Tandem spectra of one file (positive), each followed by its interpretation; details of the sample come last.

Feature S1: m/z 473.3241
- abundant [over 25%]: 119.0852 [C9H11+], 121.1013, 133.1003, 145.1016, 147.1173, 157.1001 [C12H13+], 159.1168 [C12H15+], 173.1315 [C13H17+], 175.1479 [C13H19+], 187.1104, 211.1499, 213.1264 [C15H17O+], 229.1574 [C16H21O+], 247.1685 [C16H23O2+], 283.1686 [C19H23O2+], 301.1812, 439.3219, 440.3202, 457.3311, 473.3213 [C29H45O5+ (precursor)]
- less abundant [5 to 25%]: 189.1273 [C13H17O+], 215.1423 [C15H19O+]
Annotation: Ion formula probably C29H45O5+. A better scan would help confirm this. Confidence 0.80. Retention time: 269 s.

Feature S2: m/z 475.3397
- abundant [over 25%]: 107.0857 [C8H11+], 133.1012, 147.1156, 157.1019 [C12H13+], 159.1174 [C12H15+], 161.0978, 173.1326 [C13H17+], 175.1513, 185.1340, 189.1272 [C13H17O+], 191.1445, 197.1331 [C15H17+], 199.1465, 211.1487 [C16H19+], 247.1689 [C16H23O2+], 301.1775, 439.3185 [C29H43O3+ (loss of 2 H2O)], 455.3150, 457.3308 [C29H45O4+ (loss of H2O)], 473.2489, 473.2934, 475.3387 [C29H47O5+ (precursor)]
Annotation: Ion formula probably C29H47O5+. Confidence 0.81. Retention time: 270 s.

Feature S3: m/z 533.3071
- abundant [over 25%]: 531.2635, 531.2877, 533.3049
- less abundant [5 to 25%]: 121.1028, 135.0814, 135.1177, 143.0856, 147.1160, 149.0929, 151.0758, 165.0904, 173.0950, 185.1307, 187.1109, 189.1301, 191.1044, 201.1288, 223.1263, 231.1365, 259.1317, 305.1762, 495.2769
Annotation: Ion formula probably C28H46NaO8+. A better scan would help confirm this. Retention time: 275 s.

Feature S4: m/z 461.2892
- abundant [over 25%]: 109.1020 [C8H13+], 111.0802 [C7H11O+], 119.0877, 133.0998, 135.1156, 145.1012, 147.1176, 157.1016 [C12H13+], 159.1167 [C12H15+], 173.1322 [C13H17+], 175.1106 [C12H15O+], 175.1485 [C13H19+], 177.1273 [C12H17O+], 183.1162 [C14H15+], 187.1116 [C13H15O+], 187.1492, 189.1261, 199.1489 [C15H19+], 215.1059 [C14H15O2+], 215.1429 [C15H19O+], 381.2427 [C25H33O3+ (loss of C2H8O3)], 385.2352 [C24H33O4+ (loss of C3H8O2)]
Annotation: Ion formula probably C27H41O6+. Confidence 0.71. Retention time: 276 s.

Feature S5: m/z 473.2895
- abundant [over 25%]: 109.1009 [C8H13+], 119.0837, 121.1017, 133.1025, 135.1171, 145.1003, 147.1165, 159.1154, 161.0969 [C11H13O+], 161.1339, 173.1318 [C13H17+], 175.1458, 185.1331 [C14H17+], 187.1473 [C14H19+], 189.1638 [C14H21+], 191.1406, 199.1468, 203.1426 [C14H19O+], 205.1572, 409.2740 [C27H37O3+ (loss of CH2O2 + H2O)], 413.3027, 439.3188
Annotation: Ion formula probably C28H41O6+. A better scan would help confirm this. Confidence 0.83. Retention time: 276 s.

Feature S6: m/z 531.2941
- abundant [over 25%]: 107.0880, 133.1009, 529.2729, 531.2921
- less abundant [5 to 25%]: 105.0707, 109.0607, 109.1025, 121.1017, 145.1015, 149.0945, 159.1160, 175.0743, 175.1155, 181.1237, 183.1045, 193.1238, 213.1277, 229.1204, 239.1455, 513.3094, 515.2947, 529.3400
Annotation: Ion formula probably C30H43O8+. Retention time: 279 s.

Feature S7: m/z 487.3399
- abundant [over 25%]: 235.1678 [C15H23O2+], 487.3398 [C30H47O5+ (precursor)]
- less abundant [5 to 25%]: 95.0863 [C7H11+], 119.0854 [C9H11+], 121.1020, 133.1019, 135.1160, 145.1014, 147.1164, 149.0950, 159.1182, 161.0955 [C11H13O+], 161.1320 [C12H17+], 173.1316 [C13H17+], 175.1491, 187.1475 [C14H19+], 189.1643 [C14H21+], 199.1486 [C15H19+], 201.1264 [C14H17O+], 217.1589 [C15H21O+], 233.1535 [C15H21O2+], 469.3293 [C30H45O4+ (loss of H2O)]
Annotation: C30H47O5+; most likely C30H46O5 as [M+H]+. No structure assigned. Confidence 0.83. Retention time: 281 s.

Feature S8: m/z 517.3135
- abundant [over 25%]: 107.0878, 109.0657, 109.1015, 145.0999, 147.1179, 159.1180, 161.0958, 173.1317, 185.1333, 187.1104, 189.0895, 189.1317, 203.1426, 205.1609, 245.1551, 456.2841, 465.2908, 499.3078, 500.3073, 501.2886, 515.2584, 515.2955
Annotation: Ion formula probably C30H45O7+. A better scan would help confirm this. Retention time: 281 s.

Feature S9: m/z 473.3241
- abundant [over 25%]: 107.0869, 109.1012 [C8H13+], 121.1017, 133.1012, 135.1159, 149.1310, 159.1158 [C12H15+], 161.1305, 173.1326 [C13H17+], 185.1314 [C14H17+], 187.1468, 189.1268 [C13H17O+], 211.1480 [C16H19+], 227.1402, 247.1695 [C16H23O2+], 285.1822, 301.1788 [C19H25O3+], 411.2879 [C27H39O3+ (loss of C2H6O2)], 413.3026 [C27H41O3+ (loss of C2H4O2)], 427.2809, 471.3105, 473.3267 [C29H45O5+ (precursor)]
Annotation: Ion formula probably C29H45O5+. Confidence 0.83. Retention time: 281 s.
Candidates for C29H44O5 [M+H]+, with the chance of each: 14% Hecogenin acetate, CC(=O)OC1CCC2(C)C(CCC3C2CC(=O)C2(C)C3CC3OC4(CCC(C)CO4)C(C)C32)C1; 3% CC(=O)OC1CCC2(C)C(CCC3C2CCC2(C)C3CC3OC4(CC(C)CO4)C(=O)C(C)C32)C1; 83% something else

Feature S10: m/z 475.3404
- abundant [over 25%]: 105.0697 [C8H9+], 133.1019, 137.1333 [C10H17+], 145.1010, 147.1143, 159.1174 [C12H15+], 171.1165 [C13H15+], 173.0960 [C12H13O+], 175.1490, 185.1305, 187.1485 [C14H19+], 189.1277 [C13H17O+], 197.1315 [C15H17+], 203.1081, 211.1476 [C16H19+], 229.1576 [C16H21O+], 301.1794 [C19H25O3+], 413.3044 [C27H41O3+ (loss of C2H6O2)], 414.3076, 439.3187 [C29H43O3+ (loss of 2 H2O)], 457.3275, 475.3416 [C29H47O5+ (precursor)]
Annotation: Ion formula probably C29H47O5+. Confidence 0.56. Retention time: 283 s.

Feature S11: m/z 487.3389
- abundant [over 25%]: 107.0858 [C8H11+], 109.1024, 121.1012, 133.1024, 135.0801 [C9H11O+], 135.1171, 145.1025, 147.1189, 161.0981, 171.1161 [C13H15+], 173.1326 [C13H17+], 175.1111 [C12H15O+], 185.1315 [C14H17+], 187.1485 [C14H19+], 189.1258, 231.1361, 233.1535 [C15H21O2+], 315.1597 [C19H23O4+], 427.2806, 469.3286 [C30H45O4+ (loss of H2O)], 485.3260, 487.3390 [C30H47O5+ (precursor)]
Annotation: C30H47O5+; most likely C30H46O5 as [M+H]+. No structure assigned. A better scan would help confirm this. Confidence 0.77. Retention time: 283 s.

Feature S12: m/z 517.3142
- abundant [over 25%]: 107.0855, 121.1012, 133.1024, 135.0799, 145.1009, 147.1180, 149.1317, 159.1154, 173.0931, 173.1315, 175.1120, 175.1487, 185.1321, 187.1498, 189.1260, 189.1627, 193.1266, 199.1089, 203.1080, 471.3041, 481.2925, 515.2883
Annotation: Ion formula probably C30H45O7+. Retention time: 284 s.

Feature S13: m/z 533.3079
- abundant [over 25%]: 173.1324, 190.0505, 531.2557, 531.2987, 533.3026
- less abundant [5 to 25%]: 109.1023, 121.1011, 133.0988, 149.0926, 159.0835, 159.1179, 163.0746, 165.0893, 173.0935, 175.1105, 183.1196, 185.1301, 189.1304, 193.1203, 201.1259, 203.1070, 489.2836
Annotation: Fragments with one fitting formula: 173.1324 C13H17+. Formula: undetermined. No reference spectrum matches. Retention time: 287 s.

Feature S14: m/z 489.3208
- abundant [over 25%]: 177.0913 [C11H13O2+], 317.2470 [C21H33O2+], 469.3305
- less abundant [5 to 25%]: 121.1039, 133.1013, 135.1180, 145.1013, 147.1161, 159.0811 [C11H11O+], 159.1175 [C12H15+], 163.0752 [C10H11O2+], 173.1320 [C13H17+], 175.1475 [C13H19+], 178.0951, 187.1490, 189.1634 [C14H21+], 191.1060 [C12H15O2+], 205.1244, 215.1425 [C15H19O+], 229.1564, 233.1520, 470.3341
Annotation: Ion formula probably C29H45O6+. A better scan would help confirm this. Confidence 0.75. Retention time: 288 s.
Candidates for C29H44O6 [M+H]+, with the chance of each: 13% CC(=O)OC1CC(=O)OC(C)(C)C2CCC3(C)C(CCC4C(C5(C)CCC(=O)O5)CCC43C)C12C; 87% something else

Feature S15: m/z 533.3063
- abundant [over 25%]: 95.0863 [C7H11+], 107.0852 [C8H11+], 109.1012 [C8H13+], 119.0859 [C9H11+], 133.1030, 147.1173, 153.0896, 161.0963 [C11H13O+], 173.1343, 189.1290, 473.2846 [C26H42NaO6+ (loss of C2H4O2)], 515.2989 [C28H44NaO7+ (loss of H2O)], 531.2860, 531.3232
- less abundant [5 to 25%]: 149.0972, 161.1334, 175.1452, 177.1254 [C10H18NaO+], 201.1275 [C14H17O+], 203.1442, 469.2933 [C27H42NaO5+ (loss of CH2O2 + H2O)], 515.2648
Annotation: Ion formula probably C28H46NaO8+. A better scan would help confirm this. Confidence 0.80. Retention time: 291 s.

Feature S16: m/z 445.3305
- abundant [over 25%]: 117.0704 [C9H9+], 121.0998, 131.0851 [C10H11+], 133.1015, 135.1167, 137.1326 [C10H17+], 145.1018, 147.1187, 159.1163 [C12H15+], 161.1328 [C12H17+], 173.1336, 175.1476 [C13H19+], 177.0930, 185.1336, 187.1494, 189.1609, 271.2424 [C20H31+]
- less abundant [5 to 25%]: 95.0878, 107.0852 [C8H11+], 109.1007 [C8H13+], 123.1165 [C9H15+], 201.1276 [C14H17O+]
Annotation: [M+H]+ of C28H44O4; probably CCC=CCC=CCC=CCC=CCC=CCCCC(=O)OC(CCCCC)CC(=O)O or a near isomer. Confidence 0.71. Retention time: 292 s.
Candidates for C28H44O4 [M+H]+, with the chance of each: 14% CCC=CCC=CCC=CCC=CCC=CCCCC(=O)OC(CCCCC)CC(=O)O; 13% CCC=CCC=CCC=CCC=CCC=CCCCCCC(=O)OC(CCC)CC(=O)O; 73% something else

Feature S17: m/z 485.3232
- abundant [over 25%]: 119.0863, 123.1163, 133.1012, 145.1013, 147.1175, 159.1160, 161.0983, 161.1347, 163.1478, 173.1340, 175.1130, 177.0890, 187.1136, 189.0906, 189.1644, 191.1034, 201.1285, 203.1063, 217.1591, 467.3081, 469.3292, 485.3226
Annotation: Fragments with one fitting formula: 163.1478 C12H19+, 159.1160 C12H15+, 123.1163 C9H15+, 119.0863 C9H11+. Formula: undetermined. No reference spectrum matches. Retention time: 292 s.

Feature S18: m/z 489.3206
- abundant [over 25%]: 105.0703 [C8H9+], 107.0854 [C8H11+], 109.1012 [C8H13+], 119.0853 [C9H11+], 133.1010, 135.1169, 145.1013, 147.1160, 159.1160 [C12H15+], 161.1339, 171.1179, 175.1098, 175.1479 [C13H19+], 177.1253, 187.1480 [C14H19+], 189.1633 [C14H21+], 201.1270 [C14H17O+], 201.1626 [C15H21+], 203.1425 [C14H19O+], 401.2686 [C25H37O4+ (loss of C4H8O2)], 487.3013, 487.3381
Annotation: Ion formula probably C29H45O6+. Confidence 0.81. Retention time: 297 s.

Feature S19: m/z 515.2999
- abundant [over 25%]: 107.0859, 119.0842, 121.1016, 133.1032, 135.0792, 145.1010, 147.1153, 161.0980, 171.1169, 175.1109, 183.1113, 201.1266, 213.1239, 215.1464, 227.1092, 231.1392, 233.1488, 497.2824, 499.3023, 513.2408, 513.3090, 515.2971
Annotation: Ion formula C30H43O7+; adduct and structure open. Retention time: 298 s.

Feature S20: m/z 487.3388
- abundant [over 25%]: 107.0854 [C8H11+], 109.1017 [C8H13+], 119.0861 [C9H11+], 121.1024, 145.1007, 161.1330 [C12H17+], 175.1457, 185.1313, 187.1098, 187.1480 [C14H19+], 191.1432 [C13H19O+], 199.1117 [C14H15O+], 203.1794 [C15H23+], 205.1595 [C14H21O+], 217.1221 [C14H17O2+], 217.1601, 233.1535 [C15H21O2+], 449.3062, 451.3119, 469.3319 [C30H45O4+ (loss of H2O)], 485.3223, 487.3435 [C30H47O5+ (precursor)]
Annotation: C30H47O5+; most likely C30H46O5 as [M+H]+. No structure assigned. Class: Prenol lipids. A better scan would help confirm this. Confidence 0.87. Retention time: 299 s.

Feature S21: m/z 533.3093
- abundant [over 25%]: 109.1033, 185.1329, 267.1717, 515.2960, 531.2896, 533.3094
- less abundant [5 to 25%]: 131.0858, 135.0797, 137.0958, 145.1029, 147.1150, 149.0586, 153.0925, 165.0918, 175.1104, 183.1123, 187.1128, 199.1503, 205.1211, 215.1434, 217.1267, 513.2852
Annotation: Ion formula C30H45O8+; adduct and structure open. Retention time: 299 s.

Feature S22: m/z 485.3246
- abundant [over 25%]: 107.0876, 109.1012 [C8H13+], 119.0867, 133.1016, 145.0990, 147.0798 [C10H11O+], 147.1161, 157.1020 [C12H13+], 159.1174 [C12H15+], 161.1325 [C12H17+], 175.1138, 175.1510, 187.1127, 187.1497, 189.1651, 191.1794 [C14H23+], 199.1115 [C14H15O+], 213.1270 [C15H17O+], 217.1227 [C14H17O2+], 449.3018, 467.3128 [C30H43O4+ (loss of H2O)], 485.3246 [C30H45O5+ (precursor)]
Annotation: Ion formula C30H45O5+; adduct and structure open. Confidence 0.96. Retention time: 300 s.

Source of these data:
Organism or sample type: Atta texana
Instrument: maXis
Sample: material: fungus garden; extract: dichloromethane-methanol (2:1); setting: fungus garden layer D; method: C18 reversed phase LC, maXis Q-TOF, ESI positive
Data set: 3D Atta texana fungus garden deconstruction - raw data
Tags: Atta texana, Fungus-growing Atta texana
